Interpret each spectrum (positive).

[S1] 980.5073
69.0341	82	C4H5O+
85.0290	425	C4H5O2+
95.0497	123	C6H7O+
97.0652	378	C6H9O+
113.0600	999	C6H9O2+
127.0393	168
145.0498	426
163.0601	166	C6H11O5+
257.1024	116	C12H17O6+
275.1123	306	C12H19O7+
297.2213	408	C21H29O+
299.2367	84	C21H31O+
323.1309	77
325.1126	160	C12H21O10+
What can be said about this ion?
Ion formula probably C46H78NO21+. Estimated probability 0.51. Elutes at 363 s.

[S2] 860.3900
69.0343	122	C4H5O+
95.0496	602	C6H7O+
97.0292	153	C5H5O2+
97.0652	540	C6H9O+
113.0600	999	C6H9O2+
119.0346	104	C4H7O4+
127.0391	352
145.0497	249
147.0289	437	C5H7O5+
155.0703	101	C8H11O3+
173.0455	148	C7H9O5+
175.0240	90	C6H7O6+
193.0346	396	C6H9O7+
337.0802	96
Annotation?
Ion formula probably C40H62NO19+. Estimated probability 0.77. Elutes at 363 s.

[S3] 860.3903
95.0496	382	C6H7O+
101.0237	65	C4H5O3+
113.0600	635	C6H9O2+
119.0341	163	C4H7O4+
129.0182	147	C5H5O4+
147.0288	999	C5H7O5+
169.0500	73	C8H9O4+
175.0236	241	C6H7O6+
193.0343	462	C6H9O7+
199.0602	378	C9H11O5+
281.1899	98	C20H25O+
299.2014	91	C20H27O2+
305.0862	79	C12H17O9+
327.1957	50	C21H27O3+
Annotation?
Ion C40H62NO19+, likely [M+NH4]+ of C40H58O19; structure open. Estimated probability 0.85. Elutes at 366 s.

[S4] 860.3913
95.0496	507	C6H7O+
113.0600	582	C6H9O2+
119.0341	142	C4H7O4+
129.0183	117	C5H5O4+
145.0495	91
147.0288	868	C5H7O5+
169.0496	81	C8H9O4+
175.0237	199	C6H7O6+
193.0343	432	C6H9O7+
199.0601	999	C9H11O5+
281.1899	182	C20H25O+
299.2005	116	C20H27O2+
305.0866	73	C12H17O9+
327.1954	98	C21H27O3+
Best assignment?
Ion C40H62NO19+, likely [M+NH4]+ of C40H58O19; structure open. Estimated probability 0.85. Elutes at 367 s.

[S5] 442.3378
57.0343	80	C3H5O+
59.0499	999	C3H7O+
99.0804	24
101.0967	27
115.0757	39
117.0913	656	C6H13O2+
175.1329	250	C9H19O3+
233.1740	73	C12H25O4+
412.2847	100
424.2843	65
425.3113	65	C21H45O8+
Identity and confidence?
Likely PPG (7), CC(O)COC(C)COC(C)COC(C)COC(C)COC(C)COC(C)CO (C21H44O8, [M+NH4]+). Likely class: Organooxygen compounds. Estimated probability 0.86. Elutes at 367 s.
Possible structures for C21H44O8 [M+NH4]+ (probability): 0.86 PPG (7), CC(O)COC(C)COC(C)COC(C)COC(C)COC(C)COC(C)CO; 0.03 CC(O)COCC(C)OCC(C)OCC(C)OCC(C)OCC(C)OCC(C)O; 0.11 not listed

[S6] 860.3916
95.0496	346	C6H7O+
113.0600	408	C6H9O2+
119.0343	81	C4H7O4+
127.0389	56
129.0184	65	C5H5O4+
145.0498	71
147.0288	540	C5H7O5+
175.0238	132	C6H7O6+
193.0343	271	C6H9O7+
199.0601	999	C9H11O5+
281.1898	143	C20H25O+
299.2010	78	C20H27O2+
309.1847	45	C21H25O2+
327.1942	95	C21H27O3+
Best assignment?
Ion C40H62NO19+, likely [M+NH4]+ of C40H58O19; structure open. Estimated probability 0.85. Elutes at 368 s.

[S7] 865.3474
62.0021	34
78.8915	47
153.0965	43
215.0166	57	C6H8NaO7+
223.0361	48	C12H8NaO3+
291.0685	999	C9H16NaO9+
321.0795	336	C10H18NaO10+
357.0553	44
377.0678	240
694.4947	50
865.3510	238	C40H58NaO19+ (precursor)
Identity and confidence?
Ion C40H58NaO19+, likely [M+Na]+ of C40H58O19; structure open. Another ion of the same compound would help confirm this. Estimated probability 0.79. Elutes at 368 s.

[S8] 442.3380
57.0344	70	C3H5O+
59.0499	999	C3H7O+
99.0809	28
101.0963	23
115.0757	35
117.0913	701	C6H13O2+
175.1329	255	C9H19O3+
233.1745	72	C12H25O4+
251.1849	28
425.3097	49	C21H45O8+
Identity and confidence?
Likely PPG (7), CC(O)COC(C)COC(C)COC(C)COC(C)COC(C)COC(C)CO (C21H44O8, [M+NH4]+). Likely class: Organooxygen compounds. Estimated probability 0.86. Elutes at 368 s.
Possible structures for C21H44O8 [M+NH4]+ (probability): 0.86 PPG (7), CC(O)COC(C)COC(C)COC(C)COC(C)COC(C)COC(C)CO; 0.03 CC(O)COCC(C)OCC(C)OCC(C)OCC(C)OCC(C)OCC(C)O; 0.11 not listed

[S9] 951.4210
177.0542	13
239.1953	12
377.1499	11
477.1580	415	C18H30NaO13+
607.2208	45
752.4893	12
753.1415	11
791.9057	15
904.1252	17
907.4290	534	C44H68NaO18+
951.4189	999	C45H68NaO20+ (precursor)
What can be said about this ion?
Ion formula probably C45H68NaO20+. Estimated probability 0.71. Elutes at 369 s.

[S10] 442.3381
57.0343	70	C3H5O+
59.0499	999	C3H7O+
99.0812	24
101.0966	23
115.0757	42	C6H11O2+
117.0913	585	C6H13O2+
175.1330	224	C9H19O3+
233.1750	62	C12H25O4+
251.1855	21
425.3107	49	C21H45O8+
What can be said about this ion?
Likely PPG (7), CC(O)COC(C)COC(C)COC(C)COC(C)COC(C)COC(C)CO (C21H44O8, [M+NH4]+). Likely class: Organooxygen compounds. Estimated probability 0.86. Elutes at 369 s.
Possible structures for C21H44O8 [M+NH4]+ (probability): 0.86 PPG (7), CC(O)COC(C)COC(C)COC(C)COC(C)COC(C)COC(C)CO; 0.03 CC(O)COCC(C)OCC(C)OCC(C)OCC(C)OCC(C)OCC(C)O; 0.11 not listed

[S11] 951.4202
73.9304	61
83.9476	59
137.8985	62
177.0548	505	C10H9O3+
208.0960	60
242.7493	67
336.1083	92
336.1765	87
477.1573	299
907.4265	573	C44H68NaO18+
951.4229	999	C45H68NaO20+ (precursor)
Identity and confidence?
Ion formula probably C45H68NaO20+. This scan alone may not settle the call. Estimated probability 0.70. Elutes at 370 s.

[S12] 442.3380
57.0343	83	C3H5O+
59.0499	999	C3H7O+
99.0810	32
101.0967	26
115.0757	51	C6H11O2+
117.0913	649	C6H13O2+
175.1329	253	C9H19O3+
233.1751	69	C12H25O4+
251.1852	26
425.3105	52	C21H45O8+
What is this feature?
Likely PPG (7), CC(O)COC(C)COC(C)COC(C)COC(C)COC(C)COC(C)CO (C21H44O8, [M+NH4]+). Likely class: Organooxygen compounds. Estimated probability 0.86. Elutes at 371 s.
Possible structures for C21H44O8 [M+NH4]+ (probability): 0.86 PPG (7), CC(O)COC(C)COC(C)COC(C)COC(C)COC(C)COC(C)CO; 0.03 CC(O)COCC(C)OCC(C)OCC(C)OCC(C)OCC(C)OCC(C)O; 0.11 not listed

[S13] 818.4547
81.0704	86	C6H9+
87.0446	191	C4H7O2+
95.0495	96	C6H7O+
97.0653	646	C6H9O+
113.0600	242	C6H9O2+
201.1642	113	C15H21+
233.1529	204	C15H21O2+
273.1325	146	C13H21O6+
295.2063	270	C21H27O+
313.2161	999	C21H29O2+
331.2266	781	C21H31O3+
336.1215	114	C17H20O7+•
336.1573	109	C18H24O6+•
745.8632	89
What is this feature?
Ion C40H68NO16+, likely [M+NH4]+ of C40H64O16; structure open. Likely class: Steroids and steroid derivatives. This scan alone may not settle the call. Estimated probability 0.91. Elutes at 371 s.

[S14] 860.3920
69.0342	56	C4H5O+
85.0289	75	C4H5O2+
95.0496	199	C6H7O+
113.0600	196	C6H9O2+
145.0495	132
147.0285	194	C5H7O5+
153.0558	79
163.0608	53	C6H11O5+
175.0240	67	C6H7O6+
193.0339	94	C6H9O7+
199.0600	999	C9H11O5+
281.1898	142	C20H25O+
299.1996	73	C20H27O2+
327.1958	83	C21H27O3+
Identity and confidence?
Ion C40H62NO19+, likely [M+NH4]+ of C40H58O19; structure open. Estimated probability 0.83. Elutes at 372 s.

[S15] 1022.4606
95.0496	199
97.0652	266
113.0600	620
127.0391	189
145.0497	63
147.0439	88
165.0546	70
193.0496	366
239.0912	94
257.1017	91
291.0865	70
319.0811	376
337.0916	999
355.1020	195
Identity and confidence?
By mass alone: 113.0600 C6H9O2+, 97.0652 C6H9O+, 95.0496 C6H7O+. Formula: undetermined. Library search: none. Elutes at 372 s.

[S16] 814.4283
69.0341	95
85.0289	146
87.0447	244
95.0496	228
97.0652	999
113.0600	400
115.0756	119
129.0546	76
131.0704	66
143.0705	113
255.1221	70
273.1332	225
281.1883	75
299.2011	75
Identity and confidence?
By mass alone: 143.0705 C7H11O3+, 131.0704 C6H11O3+, 115.0756 C6H11O2+, 113.0600 C6H9O2+, 97.0652 C6H9O+, 95.0496 C6H7O+, 87.0447 C4H7O2+, 85.0289 C4H5O2+, 69.0341 C4H5O+. Formula: undetermined. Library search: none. Elutes at 373 s.

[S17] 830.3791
61.0292	188	C2H5O2+
69.0342	145	C4H5O+
95.0497	368	C6H7O+
97.0288	139	C5H5O2+
97.0652	659	C6H9O+
107.0344	184	C3H7O4+
109.0288	119	C6H5O2+
113.0600	999	C6H9O2+
117.0184	126	C4H5O4+
127.0390	519
145.0497	297
173.0445	180	C7H9O5+
201.0392	329	C8H9O6+
307.0656	139	C11H15O10+
Annotation?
Ion formula probably C39H60NO18+. Estimated probability 0.51. Elutes at 373 s.

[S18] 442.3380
57.0343	77	C3H5O+
59.0499	999	C3H7O+
99.0809	21
101.0967	30
115.0760	45	C6H11O2+
117.0913	531	C6H13O2+
175.1328	174	C9H19O3+
233.1746	64	C12H25O4+
425.3108	53	C21H45O8+
Which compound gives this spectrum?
Likely PPG (7), CC(O)COC(C)COC(C)COC(C)COC(C)COC(C)COC(C)CO (C21H44O8, [M+NH4]+). Likely class: Organooxygen compounds. Estimated probability 0.86. Elutes at 373 s.
Possible structures for C21H44O8 [M+NH4]+ (probability): 0.86 PPG (7), CC(O)COC(C)COC(C)COC(C)COC(C)COC(C)COC(C)CO; 0.03 CC(O)COCC(C)OCC(C)OCC(C)OCC(C)OCC(C)OCC(C)O; 0.11 not listed

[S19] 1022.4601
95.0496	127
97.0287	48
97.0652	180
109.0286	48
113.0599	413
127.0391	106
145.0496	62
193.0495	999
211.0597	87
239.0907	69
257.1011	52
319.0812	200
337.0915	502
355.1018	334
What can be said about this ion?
By mass alone: 113.0599 C6H9O2+, 97.0652 C6H9O+, 95.0496 C6H7O+. Formula: undetermined. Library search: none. Elutes at 374 s.

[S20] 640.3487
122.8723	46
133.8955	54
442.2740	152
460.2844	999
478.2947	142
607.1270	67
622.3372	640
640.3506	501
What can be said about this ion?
Losses from the precursor: H2O to 622.3372, C6H10O5 to 478.2947, C6H12O6 to 460.2844. Ranked ion formulas (unconfirmed): C36H50NO9+ (score 0.83, explains 78%). The first would be C36H49NO9 as [M+H]+. Under C36H50NO9+: fragments: 622.3372 C36H48NO8+, 478.2947 C30H40NO4+, 460.2844 C30H38NO3+, 442.2740 C30H36NO2+. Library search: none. Elutes at 375 s.

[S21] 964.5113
69.0342	85	C4H5O+
85.0289	243	C4H5O2+
95.0496	200	C6H7O+
97.0289	60	C5H5O2+
97.0652	362	C6H9O+
113.0599	999	C6H9O2+
115.0756	68	C6H11O2+
127.0391	129
145.0495	372
163.0600	168	C6H11O5+
239.0911	69	C12H15O5+
257.1018	97	C12H17O6+
275.1123	206	C12H19O7+
325.1125	141	C12H21O10+
What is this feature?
Ion C46H78NO20+, likely [M+NH4]+ of C46H74O20; structure open. Likely class: Steroids and steroid derivatives. Estimated probability 0.86. Elutes at 377 s.

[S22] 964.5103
69.0342	69	C4H5O+
85.0290	184	C4H5O2+
95.0496	207	C6H7O+
97.0288	51	C5H5O2+
97.0652	370	C6H9O+
113.0600	999	C6H9O2+
115.0758	66	C6H11O2+
127.0390	137
145.0496	374
163.0600	188	C6H11O5+
239.0905	58	C12H15O5+
257.1017	90	C12H17O6+
275.1126	244	C12H19O7+
325.1128	162	C12H21O10+
Identity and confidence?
Ion C46H78NO20+, likely [M+NH4]+ of C46H74O20; structure open. Likely class: Steroids and steroid derivatives. Estimated probability 0.86. Elutes at 379 s.

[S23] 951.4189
85.0291	22
97.0654	47	C6H9O+
113.0602	89	C6H9O2+
145.0498	31
477.1573	624
607.2249	79	C26H39O16+
849.0144	21
907.4289	999	C44H68NaO18+
951.4213	783	C45H68NaO20+ (precursor)
What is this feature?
Ion formula probably C45H68NaO20+. Estimated probability 0.71. Elutes at 379 s.

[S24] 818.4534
85.0290	999	C4H5O2+
95.0499	158	C6H7O+
97.0652	162	C6H9O+
99.0448	138	C5H7O2+
113.0600	802	C6H9O2+
127.0394	203
129.0551	141	C6H9O3+
145.0490	345
163.0605	150	C6H11O5+
297.2210	144	C21H29O+
299.2382	121	C21H31O+
323.1342	100	C13H23O9+
336.1599	119	C21H22NO3+
745.9190	118
Which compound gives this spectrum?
Ion C40H68NO16+, likely [M+NH4]+ of C40H64O16; structure open. Likely class: Steroids and steroid derivatives. Estimated probability 0.83. Elutes at 379 s.

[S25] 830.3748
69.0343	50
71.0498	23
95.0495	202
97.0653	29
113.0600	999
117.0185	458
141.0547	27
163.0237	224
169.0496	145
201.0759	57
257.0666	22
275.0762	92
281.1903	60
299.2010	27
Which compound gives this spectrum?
By mass alone: 113.0600 C6H9O2+, 95.0495 C6H7O+, 69.0343 C4H5O+. Formula: undetermined. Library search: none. Elutes at 382 s.

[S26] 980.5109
69.0341	64	C4H5O+
85.0288	91	C4H5O2+
95.0496	151	C6H7O+
97.0652	425	C6H9O+
113.0599	999	C6H9O2+
115.0751	68	C6H11O2+
127.0388	96
145.0494	254
163.0601	124	C6H11O5+
239.0912	75	C12H15O5+
257.1021	57	C12H17O6+
275.1130	261	C12H19O7+
325.1123	95	C12H21O10+
936.4610	100
Which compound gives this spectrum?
Ion formula probably C46H78NO21+. Estimated probability 0.51. Elutes at 383 s.

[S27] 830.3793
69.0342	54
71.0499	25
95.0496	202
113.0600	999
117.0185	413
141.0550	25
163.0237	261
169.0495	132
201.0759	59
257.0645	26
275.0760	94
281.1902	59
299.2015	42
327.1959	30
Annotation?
By mass alone: 113.0600 C6H9O2+, 95.0496 C6H7O+, 69.0342 C4H5O+. Formula: undetermined. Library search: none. Elutes at 383 s.

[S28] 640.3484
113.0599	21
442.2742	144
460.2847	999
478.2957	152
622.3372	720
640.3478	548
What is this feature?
Losses from the precursor: H2O to 622.3372, C6H10O5 to 478.2957, C6H12O6 to 460.2847. Ranked ion formulas (unconfirmed): C36H50NO9+ (score 0.87, explains 100%). The first would be C36H49NO9 as [M+H]+. Under C36H50NO9+: peaks explained: 622.3372 C36H48NO8+, 478.2957 C30H40NO4+, 460.2847 C30H38NO3+, 442.2742 C30H36NO2+. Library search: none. Elutes at 386 s.

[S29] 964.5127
69.0341	119	C4H5O+
85.0290	269	C4H5O2+
95.0493	253	C6H7O+
97.0287	58	C5H5O2+
97.0653	433	C6H9O+
113.0599	999	C6H9O2+
115.0753	69	C6H11O2+
127.0391	184
145.0495	429
163.0597	275	C6H11O5+
239.0909	85	C12H15O5+
257.1022	82	C12H17O6+
275.1123	167	C12H19O7+
325.1121	297	C12H21O10+
Annotation?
Ion C46H78NO20+, likely [M+NH4]+ of C46H74O20; structure open. Estimated probability 0.86. Elutes at 386 s.

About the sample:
Organism: Huernia zebrina
Acquired on: Orbitrap Fusion
Study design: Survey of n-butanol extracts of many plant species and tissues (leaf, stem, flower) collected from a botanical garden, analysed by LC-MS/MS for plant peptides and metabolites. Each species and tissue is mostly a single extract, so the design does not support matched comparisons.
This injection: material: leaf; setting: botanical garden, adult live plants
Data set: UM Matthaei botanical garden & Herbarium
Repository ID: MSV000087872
